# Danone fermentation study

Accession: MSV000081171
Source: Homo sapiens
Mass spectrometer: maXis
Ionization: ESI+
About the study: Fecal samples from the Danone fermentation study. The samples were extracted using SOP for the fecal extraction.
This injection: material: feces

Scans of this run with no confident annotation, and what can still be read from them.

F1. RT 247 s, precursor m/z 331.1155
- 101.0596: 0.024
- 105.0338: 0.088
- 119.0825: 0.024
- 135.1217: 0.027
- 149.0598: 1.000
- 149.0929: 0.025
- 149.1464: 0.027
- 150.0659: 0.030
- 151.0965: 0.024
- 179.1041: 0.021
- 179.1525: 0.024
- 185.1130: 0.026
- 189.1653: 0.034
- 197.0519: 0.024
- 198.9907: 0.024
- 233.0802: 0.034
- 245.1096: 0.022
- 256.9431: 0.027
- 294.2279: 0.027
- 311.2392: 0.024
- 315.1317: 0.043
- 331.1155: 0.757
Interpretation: Likely formula C16H20O6 ([M+Na]+, ion C16H20NaO6+). Confidence 0.78.
Peak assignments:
- 105.0338 C7H5O+
- 149.0598 C9H9O2+ (C7H11NaO4 lost)
- 331.1155 C16H20NaO6+ precursor
Ranked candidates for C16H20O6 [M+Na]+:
- 2-[2-(2-prop-2-enoyloxyethoxy)ethoxy]ethyl benzoate, C=CC(=O)OCCOCCOCCOC(=O)c1ccccc1 (9%)
- CCOC(=O)CC1(C2(c3ccccc3)OCCO2)OCCO1 (8%)
- something else (83%)

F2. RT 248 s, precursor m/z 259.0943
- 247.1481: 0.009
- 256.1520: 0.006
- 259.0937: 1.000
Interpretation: Best ion formula, uncertain: C13H16NaO4+. This scan alone may not settle the call.

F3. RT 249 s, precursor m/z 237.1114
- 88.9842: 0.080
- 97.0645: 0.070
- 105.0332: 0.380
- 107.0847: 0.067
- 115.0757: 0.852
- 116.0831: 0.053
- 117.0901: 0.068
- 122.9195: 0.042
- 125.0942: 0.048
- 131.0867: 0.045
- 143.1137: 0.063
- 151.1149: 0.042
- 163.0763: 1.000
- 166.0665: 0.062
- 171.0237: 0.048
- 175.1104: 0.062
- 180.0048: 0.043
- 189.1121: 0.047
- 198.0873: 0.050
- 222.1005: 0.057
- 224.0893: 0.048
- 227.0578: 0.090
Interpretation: Likely formula C13H16O4 ([M+H]+, ion C13H17O4+). This scan alone may not settle the call. Confidence 0.89.
Peak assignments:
- 97.0645 C6H9O+ (C7H8O3 lost)
- 105.0332 C7H5O+ (C6H12O3 lost)
- 107.0847 C8H11+ (C5H6O4 lost)
- 115.0757 C6H11O2+ (C7H6O2 lost)
- 117.0901 C6H13O2+ (C7H4O2 lost)
- 175.1104 C12H15O+ (CH2O3 lost)

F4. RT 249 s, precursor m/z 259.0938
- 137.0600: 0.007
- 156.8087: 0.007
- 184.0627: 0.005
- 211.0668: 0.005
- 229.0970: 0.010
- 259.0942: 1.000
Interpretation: Best ion formula, uncertain: C13H16NaO4+. This scan alone may not settle the call.

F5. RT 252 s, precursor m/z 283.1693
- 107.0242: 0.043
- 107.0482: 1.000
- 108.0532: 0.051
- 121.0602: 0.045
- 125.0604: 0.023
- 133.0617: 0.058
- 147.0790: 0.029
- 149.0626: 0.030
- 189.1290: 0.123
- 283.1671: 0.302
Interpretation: Likely formula C19H22O2 ([M+H]+, ion C19H23O2+). This scan alone may not settle the call. Confidence 0.73.
Peak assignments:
- 107.0482 C7H7O+ (C12H16O lost)
- 283.1671 C19H23O2+ precursor

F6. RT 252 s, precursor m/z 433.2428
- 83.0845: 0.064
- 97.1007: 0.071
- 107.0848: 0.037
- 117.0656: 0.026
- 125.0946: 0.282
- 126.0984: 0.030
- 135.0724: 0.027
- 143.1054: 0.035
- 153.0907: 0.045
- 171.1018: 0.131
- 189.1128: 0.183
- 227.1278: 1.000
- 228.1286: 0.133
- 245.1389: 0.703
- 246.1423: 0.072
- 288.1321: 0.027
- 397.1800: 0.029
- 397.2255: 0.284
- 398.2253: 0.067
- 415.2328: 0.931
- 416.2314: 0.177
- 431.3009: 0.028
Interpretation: Best ion formula, uncertain: C21H37O9+. This scan alone may not settle the call.

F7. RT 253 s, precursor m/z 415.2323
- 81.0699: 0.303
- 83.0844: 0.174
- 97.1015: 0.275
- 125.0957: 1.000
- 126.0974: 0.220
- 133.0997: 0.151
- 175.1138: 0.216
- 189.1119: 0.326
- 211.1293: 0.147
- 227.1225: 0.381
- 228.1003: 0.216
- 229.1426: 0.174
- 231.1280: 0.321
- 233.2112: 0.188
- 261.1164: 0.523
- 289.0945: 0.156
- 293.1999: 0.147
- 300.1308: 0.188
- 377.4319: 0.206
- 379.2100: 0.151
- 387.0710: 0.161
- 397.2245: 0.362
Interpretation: Neutral losses: 2 H2O to 379.2100. Low-mass fragments fit 125.0957 C8H13O+, 81.0699 C6H9+.

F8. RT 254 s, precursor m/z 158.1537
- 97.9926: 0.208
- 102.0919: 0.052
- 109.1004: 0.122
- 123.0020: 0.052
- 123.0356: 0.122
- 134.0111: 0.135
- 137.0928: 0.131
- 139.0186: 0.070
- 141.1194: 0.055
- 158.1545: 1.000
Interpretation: Best ion formula, uncertain: C9H20NO+. This scan alone may not settle the call.
